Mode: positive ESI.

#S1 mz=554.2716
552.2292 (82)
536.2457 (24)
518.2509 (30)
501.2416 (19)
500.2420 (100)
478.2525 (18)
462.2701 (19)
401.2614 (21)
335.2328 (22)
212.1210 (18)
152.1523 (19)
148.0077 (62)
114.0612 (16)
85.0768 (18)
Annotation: Losses from the precursor: 2 H2O to 518.2509, 3 H2O to 500.2420. Small ions: 85.0768 C4H9N2+. It comes off at 4.5 min.

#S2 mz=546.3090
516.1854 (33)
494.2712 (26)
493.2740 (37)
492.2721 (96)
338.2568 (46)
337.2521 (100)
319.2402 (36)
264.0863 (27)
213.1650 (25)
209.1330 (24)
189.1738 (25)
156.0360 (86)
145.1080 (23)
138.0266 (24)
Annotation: Small ions: 145.1080 C5H13N4O+. It comes off at 4.7 min.

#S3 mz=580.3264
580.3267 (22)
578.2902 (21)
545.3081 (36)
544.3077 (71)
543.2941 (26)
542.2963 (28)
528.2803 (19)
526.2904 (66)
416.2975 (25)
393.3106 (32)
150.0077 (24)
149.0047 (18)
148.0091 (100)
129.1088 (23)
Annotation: C29H51NNaO7S+; most likely C29H51NO7S as [M+Na]+. No structure assigned. It comes off at 5.0 min.

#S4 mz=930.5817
504.3131 (9)
484.3269 (9)
483.3259 (19)
482.3930 (10)
482.3220 (100)
465.3082 (12)
464.3159 (23) [C30H42NO3+]
457.2151 (8)
421.2322 (7)
342.3097 (18)
341.3801 (7)
341.3071 (46) [C24H39N+•]
216.0708 (9) [C5H14NO8+]
209.0403 (8) [C5H9N2O7+]
Annotation: Tentative composition C50H76N9O8+. (p = 0.55). It comes off at 7.4 min.
Chance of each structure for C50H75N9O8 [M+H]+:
  CCC(C)C(NC(=O)C(CC(O)C(CC(C)C)NC(=O)C(Cc1cnc[nH]1)N(C)C(=O)C(Cc1ccccc1)NC(=O)C1CCCN1C(=O)OC(C)(C)C)C(C)C)C(=O)NCc1ccccn1 0.49
  not listed 0.51

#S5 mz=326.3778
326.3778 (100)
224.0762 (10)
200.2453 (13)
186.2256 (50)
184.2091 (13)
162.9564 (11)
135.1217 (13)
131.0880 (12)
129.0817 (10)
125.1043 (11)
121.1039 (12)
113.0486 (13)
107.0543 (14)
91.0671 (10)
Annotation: Tentative composition C22H48N+. Much of the strong signal is not assigned to this ion. It comes off at 7.9 min.

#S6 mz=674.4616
545.3129 (12) [C31H45O8+ loss of C8H19N]
527.2974 (34)
490.2444 (21) [C26H36NO8+ loss of C13H28]
489.2445 (33)
471.2386 (33)
434.1889 (12)
433.1862 (31) [C23H29O8+]
415.1733 (45)
349.2106 (11)
324.1872 (28)
323.1845 (100) [C18H27O5+]
268.1255 (14)
267.1235 (99) [C14H19O5+]
219.1743 (14) [C15H23O+]
Annotation: Tentative composition C39H64NO8+. (p = 0.78). It comes off at 8.6 min.

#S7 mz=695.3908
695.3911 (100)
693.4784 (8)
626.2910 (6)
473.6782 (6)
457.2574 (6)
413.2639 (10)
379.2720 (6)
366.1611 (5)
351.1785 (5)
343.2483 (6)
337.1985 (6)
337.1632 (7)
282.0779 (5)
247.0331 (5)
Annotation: Tentative composition C39H60KO8+. Another ion of the same compound would help confirm this. It comes off at 8.6 min.

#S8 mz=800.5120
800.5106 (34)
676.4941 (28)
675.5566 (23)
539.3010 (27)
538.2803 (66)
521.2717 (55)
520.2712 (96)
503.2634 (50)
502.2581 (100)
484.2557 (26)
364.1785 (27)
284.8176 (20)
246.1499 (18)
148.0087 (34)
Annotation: Not annotated. It comes off at 9.8 min.

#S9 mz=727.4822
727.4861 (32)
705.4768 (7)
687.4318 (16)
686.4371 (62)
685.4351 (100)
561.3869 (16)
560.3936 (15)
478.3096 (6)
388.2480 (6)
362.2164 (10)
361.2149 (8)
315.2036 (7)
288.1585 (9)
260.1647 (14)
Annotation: Losses from the precursor: C3H6 to 685.4351. It comes off at 9.8 min.

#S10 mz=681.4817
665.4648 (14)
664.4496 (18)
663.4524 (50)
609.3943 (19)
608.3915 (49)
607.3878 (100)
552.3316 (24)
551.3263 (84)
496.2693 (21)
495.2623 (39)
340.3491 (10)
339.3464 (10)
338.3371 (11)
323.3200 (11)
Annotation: Tentative composition C42H67NO4P+. The selected precursor is its M+1 isotope peak. It comes off at 10.0 min.

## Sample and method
Organism: Mus musculus
Acquired on: maXis
Study design: Untargeted metabolomics of duodenum tissue from germ-free and specific-pathogen-free mice to see how the gut microbiota shapes the small-intestine metabolome, including bile acids. Several animals per group, with QC mixes and blanks.
Run details: material: duodenum tissue; genotype: germ free; method: C18 reverse phase, ESI positive, maXis impact HD; extract: methanol-water (7:3)
Data set: GF vs. SPF Mouse Duodenum
Keywords: duodenum, bile acid, mice
MassIVE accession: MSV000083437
